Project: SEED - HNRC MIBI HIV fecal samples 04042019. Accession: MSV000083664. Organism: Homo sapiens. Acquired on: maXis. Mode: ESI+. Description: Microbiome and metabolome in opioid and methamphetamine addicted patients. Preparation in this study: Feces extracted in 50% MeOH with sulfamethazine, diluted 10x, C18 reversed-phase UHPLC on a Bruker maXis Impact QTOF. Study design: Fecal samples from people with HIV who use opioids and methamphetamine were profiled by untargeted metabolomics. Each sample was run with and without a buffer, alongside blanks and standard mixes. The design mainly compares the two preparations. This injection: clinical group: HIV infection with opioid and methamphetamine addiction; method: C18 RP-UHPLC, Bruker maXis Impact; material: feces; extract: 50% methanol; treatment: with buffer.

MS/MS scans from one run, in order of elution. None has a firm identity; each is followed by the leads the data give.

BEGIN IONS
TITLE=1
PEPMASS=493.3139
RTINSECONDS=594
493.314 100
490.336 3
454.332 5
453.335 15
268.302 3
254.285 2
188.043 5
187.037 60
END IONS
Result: [M+Na]+ of C26H46O7; best candidate, uncertain: CC(C)(C)CC(C)(C)c1ccc(OCCOCCOCCOCCOCCOCCO)cc1. This ion alone may not settle the call. Confidence 0.50.

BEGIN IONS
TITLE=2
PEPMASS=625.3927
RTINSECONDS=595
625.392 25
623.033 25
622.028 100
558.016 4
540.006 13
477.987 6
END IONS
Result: The ion is C32H58NaO10+. This ion alone may not settle the call. Much of the strong signal is not assigned to this ion.

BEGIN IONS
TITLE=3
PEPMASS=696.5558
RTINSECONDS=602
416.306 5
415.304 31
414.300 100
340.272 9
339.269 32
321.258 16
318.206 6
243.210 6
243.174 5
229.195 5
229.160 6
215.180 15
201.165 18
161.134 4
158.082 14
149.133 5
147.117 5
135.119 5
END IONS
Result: Best ion formula, uncertain: C44H74NO5+. Confidence 0.81.
Peaks: m/z 147.117 C11H15+; m/z 149.133 C11H17+; m/z 158.082 C7H12NO3+; m/z 161.134 C12H17+; m/z 201.165 C15H21+; m/z 215.180 C16H23+; m/z 229.160 C16H21O+; m/z 229.195 C17H25+; m/z 318.206 C19H28NO3+; m/z 321.258 C24H33+; m/z 339.269 C24H35O+; m/z 414.300 C26H40NO3+

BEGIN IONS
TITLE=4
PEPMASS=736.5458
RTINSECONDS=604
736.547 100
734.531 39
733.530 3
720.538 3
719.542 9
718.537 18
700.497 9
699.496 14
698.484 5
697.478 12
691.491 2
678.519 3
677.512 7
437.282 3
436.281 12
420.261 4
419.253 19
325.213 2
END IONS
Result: Best ion formula, uncertain: C44H75NNaO6+. This scan alone may not settle the call.

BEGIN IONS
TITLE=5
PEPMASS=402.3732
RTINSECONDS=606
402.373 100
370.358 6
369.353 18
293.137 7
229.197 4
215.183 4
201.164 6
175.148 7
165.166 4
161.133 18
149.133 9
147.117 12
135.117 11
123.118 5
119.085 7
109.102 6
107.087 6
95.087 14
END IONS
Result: C27H48NO+; most likely C27H47NO as [M+H]+. No structure assigned.

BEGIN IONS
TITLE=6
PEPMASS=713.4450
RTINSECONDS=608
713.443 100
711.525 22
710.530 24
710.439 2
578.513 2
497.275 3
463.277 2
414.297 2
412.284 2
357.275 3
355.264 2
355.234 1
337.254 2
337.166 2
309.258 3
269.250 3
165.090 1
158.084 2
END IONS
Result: Best ion formula, uncertain: C36H66NaO12+. This ion alone may not settle the call.

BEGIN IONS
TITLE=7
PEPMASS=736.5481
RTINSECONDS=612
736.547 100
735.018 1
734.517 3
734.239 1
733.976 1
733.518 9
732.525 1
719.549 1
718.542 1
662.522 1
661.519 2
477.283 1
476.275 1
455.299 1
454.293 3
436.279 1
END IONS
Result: C44H75NNaO6+; most likely C44H75NO6 as [M+Na]+. No structure assigned.

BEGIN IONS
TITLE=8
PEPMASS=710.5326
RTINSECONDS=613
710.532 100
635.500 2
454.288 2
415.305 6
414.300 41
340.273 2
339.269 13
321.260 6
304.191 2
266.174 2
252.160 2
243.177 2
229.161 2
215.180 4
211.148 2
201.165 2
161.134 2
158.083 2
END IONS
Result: C42H73NNaO6+; most likely C42H73NO6 as [M+Na]+. No structure assigned. Class: Steroids and steroid derivatives. This ion alone may not settle the call. Confidence 0.89.
Peaks: m/z 201.165 C15H21+; m/z 211.148 C16H19+; m/z 215.180 C16H23+; m/z 252.160 C14H22NO3+; m/z 266.174 C13H25NNaO3+; m/z 321.260 C24H33+; m/z 339.269 C24H35O+; m/z 635.500 C40H68NaO4+ (C2H5NO2 lost); m/z 710.532 C42H73NNaO6+ (precursor)
